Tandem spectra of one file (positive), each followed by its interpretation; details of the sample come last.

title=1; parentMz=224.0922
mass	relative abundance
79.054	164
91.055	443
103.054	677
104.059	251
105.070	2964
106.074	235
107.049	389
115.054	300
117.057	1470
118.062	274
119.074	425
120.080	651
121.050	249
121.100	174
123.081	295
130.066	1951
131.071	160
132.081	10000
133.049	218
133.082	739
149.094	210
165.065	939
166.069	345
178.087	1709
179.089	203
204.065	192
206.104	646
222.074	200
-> Tentatively 2-(carboxymethylamino)-3-phenylpropanoic acid, O=C(O)CNC(Cc1ccccc1)C(=O)O (C11H13NO4, [M+H]+). (p = 0.59). Observed at 0.5 min.
Assigned peaks: 91.055: C7H7+; 103.054: C8H7+; 105.070: C8H9+; 117.057: C8H7N+•; 120.080: C8H10N+; 130.066: C9H8N+ (loss of C2H6O4); 132.081: C9H10N+ (loss of C2H4O4); 178.087: C10H12NO2+ (loss of CH2O2)
Candidates for C11H13NO4 [M+H]+, with the chance of each: 2-(carboxymethylamino)-3-phenylpropanoic acid, O=C(O)CNC(Cc1ccccc1)C(=O)O, p=0.59; something else, p=0.41

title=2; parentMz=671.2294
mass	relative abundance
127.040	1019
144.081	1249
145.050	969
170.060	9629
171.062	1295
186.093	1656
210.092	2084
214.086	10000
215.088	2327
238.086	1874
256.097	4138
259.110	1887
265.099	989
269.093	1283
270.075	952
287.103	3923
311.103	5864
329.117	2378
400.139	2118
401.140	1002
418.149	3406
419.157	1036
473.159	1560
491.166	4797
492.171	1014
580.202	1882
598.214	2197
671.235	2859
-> Losses from the precursor: C6H12O6 to 491.166. By mass alone: 144.081 C10H10N+. Formula candidates: C29H39N2O16+ 0.49. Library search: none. Observed at 1.4 min.

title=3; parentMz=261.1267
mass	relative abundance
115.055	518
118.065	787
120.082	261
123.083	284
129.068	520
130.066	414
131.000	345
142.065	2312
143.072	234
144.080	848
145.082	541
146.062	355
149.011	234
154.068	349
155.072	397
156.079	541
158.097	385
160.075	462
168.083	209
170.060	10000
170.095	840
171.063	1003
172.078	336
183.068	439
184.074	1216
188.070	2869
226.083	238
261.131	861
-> Best ion formula, uncertain: C11H21N2O3S+. This spectrum alone may not be enough to confirm it. Some main peaks are unassigned, so the spectrum may be mixed. Observed at 1.7 min.

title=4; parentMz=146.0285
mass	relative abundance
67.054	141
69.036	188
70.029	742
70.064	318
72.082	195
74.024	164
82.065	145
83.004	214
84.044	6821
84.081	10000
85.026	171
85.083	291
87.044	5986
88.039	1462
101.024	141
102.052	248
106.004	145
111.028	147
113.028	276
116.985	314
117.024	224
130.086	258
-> By mass alone: 88.039 C3H6NO2+, 87.044 C4H7O2+, 70.029 C3H4NO+. Formula: undetermined. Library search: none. Observed at 0.2 min.

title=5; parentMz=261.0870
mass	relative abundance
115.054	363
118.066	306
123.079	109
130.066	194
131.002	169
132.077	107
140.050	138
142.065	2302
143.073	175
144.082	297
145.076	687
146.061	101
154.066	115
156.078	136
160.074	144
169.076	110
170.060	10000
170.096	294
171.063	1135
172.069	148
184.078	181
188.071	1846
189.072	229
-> Tentatively O=C(O)C1Cc2c([nH]c3ccccc23)C(C(=O)O)N1 (C13H12N2O4, [M+H]+). (p = 0.59). Observed at 1.8 min.
Assigned peaks: 142.065: C10H8N+; 145.076: C9H9N2+; 170.060: C11H8NO+ (loss of C2H5NO3); 188.071: C11H10NO2+ (loss of C2H3NO2)
Candidates for C13H12N2O4 [M+H]+, with the chance of each: O=C(O)C1Cc2c([nH]c3ccccc23)C(C(=O)O)N1, p=0.59; something else, p=0.41

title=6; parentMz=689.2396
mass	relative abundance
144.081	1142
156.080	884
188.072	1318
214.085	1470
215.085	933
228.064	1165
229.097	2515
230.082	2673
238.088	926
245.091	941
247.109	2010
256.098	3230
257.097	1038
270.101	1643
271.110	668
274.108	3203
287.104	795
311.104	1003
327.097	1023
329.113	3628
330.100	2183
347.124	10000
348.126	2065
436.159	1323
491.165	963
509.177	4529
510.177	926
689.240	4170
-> Likely formula C29H40N2O17 ([M+H]+, ion C29H41N2O17+). (p = 0.75). Observed at 0.5 min.
Assigned peaks: 144.081: C10H10N+; 156.080: C11H10N+; 188.072: C11H10NO2+; 214.085: C13H12NO2+; 215.085: C17H11+; 228.064: C13H10NO3+; 229.097: C13H13N2O2+; 230.082: C13H12NO3+; 238.088: C15H12NO2+; 245.091: C13H13N2O3+; 247.109: C13H15N2O3+; 256.098: C15H14NO3+; 270.101: C15H14N2O3+•; 271.110: C20H15O+; 274.108: C15H16NO4+; 287.104: C15H15N2O4+; 311.104: C17H15N2O4+; 327.097: C17H15N2O5+; 329.113: C17H17N2O5+; 347.124: C17H19N2O6+; 436.159: C21H26NO9+; 491.165: C23H27N2O10+; 509.177: C23H29N2O11+; 510.177: C27H28NO9+; 689.240: precursor

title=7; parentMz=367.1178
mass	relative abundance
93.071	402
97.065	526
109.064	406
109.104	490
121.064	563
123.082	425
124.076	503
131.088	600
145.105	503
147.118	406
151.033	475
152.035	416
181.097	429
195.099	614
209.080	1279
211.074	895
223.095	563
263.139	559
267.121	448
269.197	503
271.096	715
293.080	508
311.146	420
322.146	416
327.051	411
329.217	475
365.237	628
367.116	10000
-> Best ion formula, uncertain: C19H20NaO6+. Another ion of the same compound would help confirm this. Observed at 3.6 min.

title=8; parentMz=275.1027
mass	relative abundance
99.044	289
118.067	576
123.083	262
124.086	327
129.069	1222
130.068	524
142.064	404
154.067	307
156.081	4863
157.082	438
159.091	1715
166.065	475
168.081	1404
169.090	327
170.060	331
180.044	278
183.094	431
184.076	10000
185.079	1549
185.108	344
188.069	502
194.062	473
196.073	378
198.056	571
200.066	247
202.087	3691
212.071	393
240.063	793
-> Formula candidates: C14H15N2O4+ 0.73. The first would be C14H14N2O4 as [M+H]+. Under C14H15N2O4+: fragment formulas: 202.087 C12H12NO2+, 198.056 C12H8NO2+, 188.069 C11H10NO2+, 184.076 C12H10NO+, 168.081 C12H10N+, 166.065 C12H8N+, 159.091 C10H11N2+, 156.081 C11H10N+, 142.064 C10H8N+, 129.069 C10H9+. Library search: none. Observed at 3.1 min.

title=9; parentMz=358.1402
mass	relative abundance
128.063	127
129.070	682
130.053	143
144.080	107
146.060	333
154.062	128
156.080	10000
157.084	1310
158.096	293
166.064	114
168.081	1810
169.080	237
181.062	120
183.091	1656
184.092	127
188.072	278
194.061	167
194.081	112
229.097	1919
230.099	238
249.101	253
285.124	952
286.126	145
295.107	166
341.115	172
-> Best ion formula, uncertain: C18H20N3O5+. (p = 0.59). Observed at 2.5 min.
Assigned peaks: 129.070: C10H9+; 156.080: C11H10N+; 168.081: C12H10N+; 183.091: C12H11N2+; 229.097: C13H13N2O2+; 285.124: C16H17N2O3+ (loss of C2H3NO2)

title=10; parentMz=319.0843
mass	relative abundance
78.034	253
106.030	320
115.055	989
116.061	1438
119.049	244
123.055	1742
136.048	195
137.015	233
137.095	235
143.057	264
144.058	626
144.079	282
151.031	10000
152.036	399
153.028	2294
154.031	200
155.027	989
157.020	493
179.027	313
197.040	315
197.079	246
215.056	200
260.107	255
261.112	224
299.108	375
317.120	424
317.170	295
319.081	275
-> Best ion formula, uncertain: C16H16ClN2O3+. (p = 0.62). Observed at 3.1 min.
Assigned peaks: 115.055: C9H7+; 116.061: C9H8+•; 144.058: C7H11ClN+; 151.031: C9H8Cl+; 155.027: C8H8ClO+; 319.081: precursor

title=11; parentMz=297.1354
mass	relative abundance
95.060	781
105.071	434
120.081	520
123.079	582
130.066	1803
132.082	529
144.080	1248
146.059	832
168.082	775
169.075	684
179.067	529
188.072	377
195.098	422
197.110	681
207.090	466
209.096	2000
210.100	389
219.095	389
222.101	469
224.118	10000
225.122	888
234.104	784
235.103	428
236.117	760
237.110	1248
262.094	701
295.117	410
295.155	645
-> By mass alone: 132.082 C9H10N+, 130.066 C9H8N+, 120.081 C8H10N+. Commonly read as 130.066 (indole methylene), though other structures fit. Formula candidates: C16H17N4O2+ 0.29. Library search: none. Observed at 0.7 min.

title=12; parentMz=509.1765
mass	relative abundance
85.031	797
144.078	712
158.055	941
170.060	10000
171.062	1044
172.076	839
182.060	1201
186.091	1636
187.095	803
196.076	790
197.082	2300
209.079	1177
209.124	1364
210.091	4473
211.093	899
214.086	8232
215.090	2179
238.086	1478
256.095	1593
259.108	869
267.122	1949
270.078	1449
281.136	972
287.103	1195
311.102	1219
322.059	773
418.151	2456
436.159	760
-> Formula candidates: C23H29N2O11+ 0.12. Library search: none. Observed at 0.9 min.

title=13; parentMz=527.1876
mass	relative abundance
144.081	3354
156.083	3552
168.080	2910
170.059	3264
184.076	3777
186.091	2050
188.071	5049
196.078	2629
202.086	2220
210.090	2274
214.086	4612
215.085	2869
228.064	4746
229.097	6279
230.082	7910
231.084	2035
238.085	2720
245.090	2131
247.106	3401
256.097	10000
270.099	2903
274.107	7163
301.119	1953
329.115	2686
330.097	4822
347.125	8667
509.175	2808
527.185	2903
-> Losses from the precursor: H2O to 509.175, C6H12O6 to 347.125. By mass alone: 144.081 C10H10N+. Formula candidates: C23H31N2O12+ 0.50. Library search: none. Observed at 1.1 min.

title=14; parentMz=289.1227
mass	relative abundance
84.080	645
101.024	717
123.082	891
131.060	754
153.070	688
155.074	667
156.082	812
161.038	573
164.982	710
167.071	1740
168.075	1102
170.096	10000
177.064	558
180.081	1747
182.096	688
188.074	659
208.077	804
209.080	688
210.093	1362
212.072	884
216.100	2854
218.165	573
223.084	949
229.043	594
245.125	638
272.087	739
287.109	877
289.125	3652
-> By mass alone: 170.096 C12H12N+, 131.060 C8H7N2+, 101.024 C4H5O3+, 84.080 C5H10N+. Formula: undetermined. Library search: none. Observed at 3.3 min.

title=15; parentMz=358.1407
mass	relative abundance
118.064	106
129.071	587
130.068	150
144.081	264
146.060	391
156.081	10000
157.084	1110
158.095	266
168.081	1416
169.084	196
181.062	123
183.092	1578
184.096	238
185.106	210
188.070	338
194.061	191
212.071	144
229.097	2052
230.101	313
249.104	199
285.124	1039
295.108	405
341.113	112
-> Best ion formula, uncertain: C18H20N3O5+. (p = 0.59). Observed at 3.3 min.
Assigned peaks: 129.071: C10H9+; 156.081: C11H10N+; 168.081: C12H10N+; 183.092: C12H11N2+; 229.097: C13H13N2O2+; 285.124: C16H17N2O3+ (loss of C2H3NO2); 295.108: C17H15N2O3+ (loss of CH5NO2)

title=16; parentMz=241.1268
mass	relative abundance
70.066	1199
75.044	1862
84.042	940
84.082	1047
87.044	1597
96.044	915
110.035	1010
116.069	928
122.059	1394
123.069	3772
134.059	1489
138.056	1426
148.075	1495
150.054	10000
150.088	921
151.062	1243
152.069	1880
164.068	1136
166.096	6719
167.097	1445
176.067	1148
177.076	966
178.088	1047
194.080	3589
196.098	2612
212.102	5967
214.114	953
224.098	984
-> By mass alone: 87.044 C4H7O2+, 84.082 C5H10N+, 75.044 C3H7O2+, 70.066 C4H8N+. Formula: undetermined. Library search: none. Observed at 0.3 min.

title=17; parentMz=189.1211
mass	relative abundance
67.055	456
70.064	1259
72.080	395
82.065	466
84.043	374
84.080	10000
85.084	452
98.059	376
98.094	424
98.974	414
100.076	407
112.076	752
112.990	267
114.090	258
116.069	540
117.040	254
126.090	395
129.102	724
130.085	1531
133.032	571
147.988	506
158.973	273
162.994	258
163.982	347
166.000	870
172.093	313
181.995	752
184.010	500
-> By mass alone: 84.080 C5H10N+, 70.064 C4H8N+. Commonly read as 84.080 (lysine or pipecolate immonium), though other structures fit. Formula: undetermined. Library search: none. Observed at 0.3 min.

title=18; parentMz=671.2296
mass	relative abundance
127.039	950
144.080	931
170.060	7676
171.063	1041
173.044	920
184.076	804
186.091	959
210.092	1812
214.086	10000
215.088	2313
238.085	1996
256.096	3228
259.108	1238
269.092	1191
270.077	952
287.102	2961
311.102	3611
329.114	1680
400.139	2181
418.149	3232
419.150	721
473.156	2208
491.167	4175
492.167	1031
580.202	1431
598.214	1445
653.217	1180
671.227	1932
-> Losses from the precursor: H2O to 653.217, C6H12O6 to 491.167. Formula candidates: C29H39N2O16+ 0.50. The first would be C29H38N2O16 as [M+H]+. Under C29H39N2O16+: fragments: 653.217 C29H37N2O15+, 598.214 C27H36NO14+, 580.202 C27H34NO13+, 492.167 C27H26NO8+, 418.149 C21H24NO8+, 400.139 C21H22NO7+, 329.114 C17H17N2O5+, 311.102 C17H15N2O4+, 287.102 C15H15N2O4+, 270.077 C15H12NO4+, 269.092 C15H13N2O3+, 259.108 C14H15N2O3+, 256.096 C15H14NO3+, 238.085 C15H12NO2+, 214.086 C13H12NO2+, 210.092 C14H12NO+, 186.091 C12H12NO+, 184.076 C12H10NO+, 173.044 C7H9O5+, 170.060 C11H8NO+, 144.080 C10H10N+, 127.039 C6H7O3+. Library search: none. Observed at 0.7 min.

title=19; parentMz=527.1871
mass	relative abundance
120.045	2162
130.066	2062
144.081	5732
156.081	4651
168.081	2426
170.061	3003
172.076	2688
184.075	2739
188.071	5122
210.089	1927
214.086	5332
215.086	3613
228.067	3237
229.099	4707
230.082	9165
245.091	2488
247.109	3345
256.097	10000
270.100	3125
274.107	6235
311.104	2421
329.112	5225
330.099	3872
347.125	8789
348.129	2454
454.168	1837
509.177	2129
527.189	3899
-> Losses from the precursor: H2O to 509.177, C6H12O6 to 347.125. By mass alone: 156.081 C11H10N+, 144.081 C10H10N+, 130.066 C9H8N+. Commonly read as 130.066 (indole methylene), though other structures fit. Formula candidates: C23H31N2O12+ 0.48. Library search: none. Observed at 0.5 min.

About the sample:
Sample origin: Homo sapiens
Instrument: maXis
Method: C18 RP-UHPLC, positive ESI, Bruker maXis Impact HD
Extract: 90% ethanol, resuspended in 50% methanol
Material: feces (swab extract)
Project: feeding study
Accession: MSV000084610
